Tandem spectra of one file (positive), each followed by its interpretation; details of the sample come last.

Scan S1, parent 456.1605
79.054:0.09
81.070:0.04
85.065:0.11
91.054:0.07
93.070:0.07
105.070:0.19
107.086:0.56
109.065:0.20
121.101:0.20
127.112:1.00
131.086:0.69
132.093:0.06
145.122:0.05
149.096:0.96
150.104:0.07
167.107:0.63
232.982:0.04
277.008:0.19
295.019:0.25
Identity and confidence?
By mass alone: 167.107 C10H15O2+, 149.096 C10H13O+, 131.086 C10H11+, 127.112 C8H15O+, 121.101 C9H13+, 109.065 C7H9O+, 107.086 C8H11+, 105.070 C8H9+, 93.070 C7H9+, 91.054 C7H7+, 85.065 C5H9O+, 79.054 C6H7+. Formula candidates: C28H23FNO4+ 0.22. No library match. RT = 10.7 min

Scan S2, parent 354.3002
109.101:0.15 C8H13+
137.096:0.05 C9H13O+
154.123:0.89 C9H16NO+
172.133:1.00 C9H18NO2+
209.081:0.04
What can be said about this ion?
Tentatively 2-[1-[(dodecanoylamino)methyl]cyclohexyl]acetic acid, CCCCCCCCCCCC(=O)NCC1(CC(=O)O)CCCCC1 or a related isomer (C21H39NO3, [M+H]+). (p = 0.50). RT = 10.7 min.
Possible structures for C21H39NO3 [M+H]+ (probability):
- 2-[1-[(dodecanoylamino)methyl]cyclohexyl]acetic acid, CCCCCCCCCCCC(=O)NCC1(CC(=O)O)CCCCC1 (0.50)
- other (0.50)

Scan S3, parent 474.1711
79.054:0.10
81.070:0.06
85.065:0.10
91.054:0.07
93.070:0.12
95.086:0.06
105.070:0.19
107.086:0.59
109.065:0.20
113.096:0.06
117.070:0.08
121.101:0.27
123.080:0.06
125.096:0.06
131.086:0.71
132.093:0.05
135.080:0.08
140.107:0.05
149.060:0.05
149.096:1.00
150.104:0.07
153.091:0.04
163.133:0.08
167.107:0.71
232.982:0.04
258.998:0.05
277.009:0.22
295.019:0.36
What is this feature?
By mass alone: 167.107 C10H15O2+, 163.133 C8H19O3+, 149.096 C10H13O+, 135.080 C9H11O+, 131.086 C10H11+, 125.096 C8H13O+, 123.080 C8H11O+, 121.101 C9H13+, 117.070 C9H9+, 113.096 C7H13O+, 109.065 C7H9O+, 107.086 C8H11+, 105.070 C8H9+, 95.086 C7H11+, 93.070 C7H9+, 91.054 C7H7+, 85.065 C5H9O+, 81.070 C6H9+, 79.054 C6H7+. Formula candidates: C31H24NO4+ 0.11. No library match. RT = 10.7 min

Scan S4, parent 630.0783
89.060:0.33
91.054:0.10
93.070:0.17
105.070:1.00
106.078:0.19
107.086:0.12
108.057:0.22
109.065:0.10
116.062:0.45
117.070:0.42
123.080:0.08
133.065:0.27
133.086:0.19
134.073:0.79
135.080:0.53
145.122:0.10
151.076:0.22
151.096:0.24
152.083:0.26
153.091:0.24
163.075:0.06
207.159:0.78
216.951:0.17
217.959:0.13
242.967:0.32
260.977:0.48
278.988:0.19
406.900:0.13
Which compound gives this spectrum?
By mass alone: 153.091 C9H13O2+, 151.096 C6H15O4+, 151.076 C9H11O2+, 145.122 C8H17O2+, 135.080 C9H11O+, 133.086 C6H13O3+, 123.080 C8H11O+, 117.070 C9H9+, 109.065 C7H9O+, 107.086 C8H11+, 105.070 C8H9+, 93.070 C7H9+, 91.054 C7H7+, 89.060 C4H9O2+. No formula scored well. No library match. RT = 10.7 min

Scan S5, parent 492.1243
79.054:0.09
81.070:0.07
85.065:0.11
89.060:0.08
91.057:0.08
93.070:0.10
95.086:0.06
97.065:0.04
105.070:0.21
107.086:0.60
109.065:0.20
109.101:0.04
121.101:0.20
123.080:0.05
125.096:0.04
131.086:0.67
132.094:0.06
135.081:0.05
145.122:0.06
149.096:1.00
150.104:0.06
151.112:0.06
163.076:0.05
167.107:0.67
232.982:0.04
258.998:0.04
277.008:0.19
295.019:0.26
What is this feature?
By mass alone: 167.107 C10H15O2+, 151.112 C10H15O+, 149.096 C10H13O+, 145.122 C8H17O2+, 131.086 C10H11+, 121.101 C9H13+, 109.065 C7H9O+, 107.086 C8H11+, 105.070 C8H9+, 95.086 C7H11+, 93.070 C7H9+, 89.060 C4H9O2+, 85.065 C5H9O+, 81.070 C6H9+, 79.054 C6H7+. Formula candidates: C21H22N3O11+ 0.16. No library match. RT = 10.7 min

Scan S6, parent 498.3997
81.070:0.12 C6H9+
85.065:0.16 C5H9O+
85.101:0.23 C6H13+
89.060:1.00 C4H9O2+
91.054:0.10 C7H7+
93.070:0.17 C7H9+
95.049:0.11 C6H7O+
95.086:0.14 C7H11+
105.070:0.14 C8H9+
107.086:0.35 C8H11+
109.065:0.15 C7H9O+
109.101:0.13 C8H13+
119.086:0.09 C9H11+
121.101:0.18 C9H13+
123.117:0.09 C9H15+
131.085:0.24 C10H11+
133.086:0.51 C6H13O3+
133.101:0.09 C10H13+
135.080:0.11 C9H11O+
149.096:0.36 C10H13O+
151.112:0.12 C10H15O+
153.091:0.11 C9H13O2+
159.117:0.10 C12H15+
167.107:0.30 C10H15O2+
177.113:0.14 C8H17O4+
295.019:0.11
327.202:0.11 C14H31O8+
481.373:0.10 C25H53O8+
What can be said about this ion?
Ion C25H56NO8+, likely [M+NH4]+ of C25H52O8; structure open. A better scan would help confirm this. (p = 0.92). RT = 10.7 min.
Possible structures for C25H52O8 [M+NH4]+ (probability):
- CCCCCCCCCCCOCCOCCOCCOCCOCCOCCOCCO (0.34)
- other (0.66)

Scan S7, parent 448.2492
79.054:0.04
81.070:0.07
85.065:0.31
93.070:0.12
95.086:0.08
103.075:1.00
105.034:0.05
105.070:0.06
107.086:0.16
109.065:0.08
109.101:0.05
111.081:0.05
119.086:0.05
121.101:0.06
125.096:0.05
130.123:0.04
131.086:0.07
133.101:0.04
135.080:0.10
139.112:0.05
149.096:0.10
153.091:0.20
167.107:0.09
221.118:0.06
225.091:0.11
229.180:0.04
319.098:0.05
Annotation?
By mass alone: 167.107 C10H15O2+, 153.091 C9H13O2+, 149.096 C10H13O+, 135.080 C9H11O+, 131.086 C10H11+, 125.096 C8H13O+, 121.101 C9H13+, 111.081 C7H11O+, 109.101 C8H13+, 109.065 C7H9O+, 107.086 C8H11+, 105.070 C8H9+, 103.075 C5H11O2+, 95.086 C7H11+, 93.070 C7H9+, 85.065 C5H9O+, 81.070 C6H9+. Formula candidates: C28H34NO4+ 0.31. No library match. RT = 10.7 min

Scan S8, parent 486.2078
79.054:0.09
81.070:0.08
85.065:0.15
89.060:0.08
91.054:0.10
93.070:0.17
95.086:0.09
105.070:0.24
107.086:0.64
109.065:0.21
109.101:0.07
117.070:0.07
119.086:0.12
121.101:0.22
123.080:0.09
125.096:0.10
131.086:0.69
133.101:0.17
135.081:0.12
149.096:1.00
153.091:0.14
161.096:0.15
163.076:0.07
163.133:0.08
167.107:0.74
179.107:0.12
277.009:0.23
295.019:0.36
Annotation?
By mass alone: 167.107 C10H15O2+, 163.133 C8H19O3+, 153.091 C9H13O2+, 149.096 C10H13O+, 135.081 C9H11O+, 133.101 C10H13+, 131.086 C10H11+, 125.096 C8H13O+, 123.080 C8H11O+, 121.101 C9H13+, 119.086 C9H11+, 117.070 C9H9+, 109.101 C8H13+, 109.065 C7H9O+, 107.086 C8H11+, 105.070 C8H9+, 95.086 C7H11+, 93.070 C7H9+, 91.054 C7H7+, 89.060 C4H9O2+, 85.065 C5H9O+, 81.070 C6H9+, 79.054 C6H7+. Formula candidates: C33H28NO3+ 0.11. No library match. RT = 10.7 min

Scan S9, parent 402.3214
93.070:0.10 C7H9+
107.086:0.12 C8H11+
111.117:0.18 C8H15+
123.117:0.16 C9H15+
127.112:1.00 C8H15O+
133.101:0.12 C10H13+
151.112:0.10 C10H15O+
157.122:0.24 C9H17O2+
297.243:0.09 C18H33O3+
Annotation?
Ion C22H44NO5+, likely [M+NH4]+ of C22H40O5; structure open. A better scan would help confirm this. (p = 0.85). RT = 10.8 min

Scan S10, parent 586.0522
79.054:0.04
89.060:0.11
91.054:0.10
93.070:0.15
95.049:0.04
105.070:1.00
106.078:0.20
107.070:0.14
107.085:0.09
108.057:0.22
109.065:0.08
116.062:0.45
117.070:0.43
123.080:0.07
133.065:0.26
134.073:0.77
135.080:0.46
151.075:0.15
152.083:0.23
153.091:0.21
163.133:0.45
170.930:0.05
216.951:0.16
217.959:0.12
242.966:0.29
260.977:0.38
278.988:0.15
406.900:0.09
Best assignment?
By mass alone: 163.133 C8H19O3+, 153.091 C9H13O2+, 151.075 C9H11O2+, 135.080 C9H11O+, 123.080 C8H11O+, 117.070 C9H9+, 109.065 C7H9O+, 107.085 C8H11+, 107.070 C4H11O3+, 105.070 C8H9+, 93.070 C7H9+, 91.054 C7H7+, 89.060 C4H9O2+. No formula scored well. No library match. RT = 10.8 min

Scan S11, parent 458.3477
85.101:0.27 C6H13+
87.044:0.05 C4H7O2+
89.060:1.00
91.054:0.05 C7H7+
93.070:0.14 C7H9+
107.086:0.05 C8H11+
121.065:1.00 C8H9O+
121.101:0.04 C9H13+
133.086:0.73
135.080:0.04 C9H11O+
147.080:0.14 C10H11O+
149.096:0.07 C10H13O+
165.091:0.63 C10H13O2+
167.107:0.04 C10H15O2+
177.113:0.11
209.117:0.25 C12H17O3+
227.128:0.06 C12H19O4+
247.206:0.21 C17H27O+
271.154:0.05 C14H23O5+
291.232:0.23
315.180:0.99 C16H27O6+
441.321:0.21 C25H45O6+
Which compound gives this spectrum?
Tentatively CCCCCCCCCc1ccc(OCCOCCOCCOCCOCCO)cc1 or a related isomer (C25H44O6, [M+NH4]+). (p = 0.51). RT = 10.8 min.
Possible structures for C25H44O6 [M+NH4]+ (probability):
- CCCCCCC(C)(C)c1ccc(OCCOCCOCCOCCOCCO)cc1 (0.28)
- CCCCCCCCCc1ccc(OCCOCCOCCOCCOCCO)cc1 (0.14)
- other (0.58)

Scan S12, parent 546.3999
85.065:0.11 C5H9O+
85.101:0.20 C6H13+
87.044:0.12 C4H7O2+
89.060:1.00
91.054:0.08 C7H7+
93.070:0.13 C7H9+
105.070:0.10 C8H9+
107.086:0.21 C8H11+
109.065:0.09 C7H9O+
119.086:0.07 C9H11+
121.065:0.41 C8H9O+
121.101:0.09 C9H13+
131.086:0.17 C10H11+
133.086:0.69
135.080:0.14 C9H11O+
147.080:0.15 C10H11O+
149.096:0.33 C10H13O+
153.091:0.08 C9H13O2+
163.112:0.08 C11H15O+
165.091:0.26 C10H13O2+
167.107:0.21 C10H15O2+
177.112:0.17
209.117:0.13 C12H17O3+
247.206:0.24 C17H27O+
291.232:0.33 C19H31O2+
335.258:0.07
403.233:0.16 C20H35O8+
529.373:0.15 C29H53O8+
What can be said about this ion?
Tentatively CCCCCCCCCc1ccc(OCCOCCOCCOCCOCCOCCOCCO)cc1 or a related isomer (C29H52O8, [M+NH4]+). (p = 0.52). RT = 10.8 min.
Possible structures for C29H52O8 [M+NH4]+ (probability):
- CCCCCCCCCc1ccc(OCCOCCOCCOCCOCCOCCOCCO)cc1 (0.23)
- CCCCCCC(C)(C)c1ccc(OCCOCCOCCOCCOCCOCCOCCO)cc1 (0.11)
- CCCCCCCCCc1ccccc1OCCOCCOCCOCCOCCOCCOCCO (0.05)
- CCC(C)CCC(CC)c1ccc(OCCOCCOCCOCCOCCOCCOCCO)cc1 (0.04)
- other (0.57)

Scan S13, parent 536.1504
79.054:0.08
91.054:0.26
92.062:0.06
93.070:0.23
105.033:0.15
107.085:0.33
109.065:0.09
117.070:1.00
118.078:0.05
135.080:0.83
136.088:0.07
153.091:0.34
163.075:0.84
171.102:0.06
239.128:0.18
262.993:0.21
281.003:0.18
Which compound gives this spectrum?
By mass alone: 171.102 C9H15O3+, 153.091 C9H13O2+, 135.080 C9H11O+, 117.070 C9H9+, 109.065 C7H9O+, 107.085 C8H11+, 93.070 C7H9+, 91.054 C7H7+, 79.054 C6H7+. Formula candidates: C19H32NNaO13P+ 0.14. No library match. RT = 10.8 min

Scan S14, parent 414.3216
85.101:0.19 C6H13+
89.060:0.48
93.070:0.10 C7H9+
121.065:0.70 C8H9O+
133.086:0.26
147.080:0.06 C10H11O+
165.091:0.50 C10H13O2+
177.112:0.07
183.101:0.05 C10H15O3+
209.117:0.13 C12H17O3+
247.206:0.06
271.154:1.00 C14H23O5+
291.232:0.06
397.295:0.07 C23H41O5+
Which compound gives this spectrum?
Ion C23H44NO5+, likely [M+NH4]+ of C23H40O5; structure open. (p = 1.00). RT = 10.8 min.
Possible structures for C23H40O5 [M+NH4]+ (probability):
- CCCCCCC(C)(C)c1ccc(OCCOCCOCCOCCO)cc1 (0.30)
- other (0.70)

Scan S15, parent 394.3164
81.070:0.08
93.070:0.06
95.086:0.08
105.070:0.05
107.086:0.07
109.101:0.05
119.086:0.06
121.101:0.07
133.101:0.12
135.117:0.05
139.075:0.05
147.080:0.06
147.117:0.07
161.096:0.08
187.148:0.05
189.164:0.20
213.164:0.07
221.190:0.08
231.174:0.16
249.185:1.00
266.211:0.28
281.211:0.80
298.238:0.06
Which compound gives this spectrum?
Tentative composition C20H44NO6+. A better scan would help confirm this. RT = 10.8 min

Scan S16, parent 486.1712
85.065:0.17 C5H9O+
91.054:0.22 C7H7+
93.070:0.17 C7H9+
97.065:0.09 C6H9O+
105.070:0.33 C8H9+
107.086:0.29 C8H11+
109.065:0.13 C7H9O+
117.070:0.19 C9H9+
119.086:0.29 C9H11+
121.065:0.09 C8H9O+
121.101:0.09 C9H13+
131.086:0.32 C10H11+
133.101:0.82 C10H13+
134.109:0.09 C5H13FN3+
135.080:0.16 C9H11O+
143.086:0.84 C11H11+
144.093:0.14 C6H11FN3+
149.096:0.27 C10H13O+
151.112:0.09 C10H15O+
161.096:0.95 C11H13O+
162.104:0.30
163.133:0.10 C8H19O3+
167.107:0.22
179.107:1.00
180.115:0.15
262.993:0.12
289.008:0.11
307.019:0.16
Identity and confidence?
Tentatively Canertinib, C=CC(=O)Nc1cc2c(Nc3ccc(F)c(Cl)c3)ncnc2cc1OCCCN1CCOCC1 or a related isomer (C24H25ClFN5O3, [M+H]+). The call may need more than this one scan. (p = 0.52). RT = 10.8 min.
Possible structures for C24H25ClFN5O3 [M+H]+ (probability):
- Canertinib, C=CC(=O)Nc1cc2c(Nc3ccc(F)c(Cl)c3)ncnc2cc1OCCCN1CCOCC1 (0.42)
- other (0.58)

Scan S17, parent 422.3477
81.070:0.53 C6H9+
85.065:0.40 C5H9O+
89.060:0.39
93.070:0.54 C7H9+
95.086:0.53 C7H11+
97.065:0.32 C6H9O+
105.070:0.33 C8H9+
107.086:0.74 C8H11+
109.065:0.29 C7H9O+
109.101:0.40 C8H13+
111.081:0.42 C7H11O+
115.075:0.35 C6H11O2+
119.085:0.37 C9H11+
121.101:0.51 C9H13+
123.117:0.25 C9H15+
133.101:0.34 C10H13+
147.117:0.25 C11H15+
149.096:0.42 C10H13O+
153.091:0.29 C9H13O2+
163.076:0.30 C10H11O2+
167.107:0.42 C10H15O2+
189.163:0.27 C14H21+
198.971:1.00
243.138:0.47
249.185:0.94
281.211:0.71
326.269:0.30 C19H36NO3+
390.298:0.93
Identity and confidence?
Tentative composition C22H48NO6+. A better scan would help confirm this. (p = 0.77). RT = 10.8 min

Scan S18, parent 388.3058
75.044:0.11 C3H7O2+
81.070:0.05 C6H9+
93.070:0.05 C7H9+
95.086:0.06 C7H11+
105.070:0.05 C8H9+
107.086:0.32 C8H11+
109.065:0.16 C7H9O+
121.101:0.17 C9H13+
125.096:0.07 C8H13O+
131.086:0.07 C10H11+
147.117:0.08 C11H15+
149.096:0.43 C10H13O+
151.112:0.06 C10H15O+
153.091:0.05 C9H13O2+
165.127:0.11 C11H17O+
167.107:1.00 C10H15O2+
185.117:0.08 C10H17O3+
209.154:0.10 C13H21O2+
241.143:0.07
353.269:0.13 C21H37O4+
Identity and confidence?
Ion C21H42NO5+, likely [M+NH4]+ of C21H38O5; structure open. (p = 0.85). RT = 10.8 min

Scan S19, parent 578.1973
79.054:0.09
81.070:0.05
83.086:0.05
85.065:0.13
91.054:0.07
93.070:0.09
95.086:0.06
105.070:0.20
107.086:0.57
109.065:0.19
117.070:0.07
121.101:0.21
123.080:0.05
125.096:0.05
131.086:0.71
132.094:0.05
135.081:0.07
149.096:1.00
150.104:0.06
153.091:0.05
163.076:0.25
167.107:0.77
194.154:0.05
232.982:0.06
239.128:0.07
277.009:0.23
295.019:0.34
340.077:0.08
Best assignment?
By mass alone: 167.107 C10H15O2+, 149.096 C10H13O+, 135.081 C9H11O+, 131.086 C10H11+, 121.101 C9H13+, 117.070 C9H9+, 109.065 C7H9O+, 107.086 C8H11+, 105.070 C8H9+, 95.086 C7H11+, 93.070 C7H9+, 91.054 C7H7+, 85.065 C5H9O+, 79.054 C6H7+. Formula candidates: C22H38NNaO13P+ 0.25. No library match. RT = 10.8 min

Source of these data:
Source given for the study: environmental samples
MS platform: Q Exactive
Study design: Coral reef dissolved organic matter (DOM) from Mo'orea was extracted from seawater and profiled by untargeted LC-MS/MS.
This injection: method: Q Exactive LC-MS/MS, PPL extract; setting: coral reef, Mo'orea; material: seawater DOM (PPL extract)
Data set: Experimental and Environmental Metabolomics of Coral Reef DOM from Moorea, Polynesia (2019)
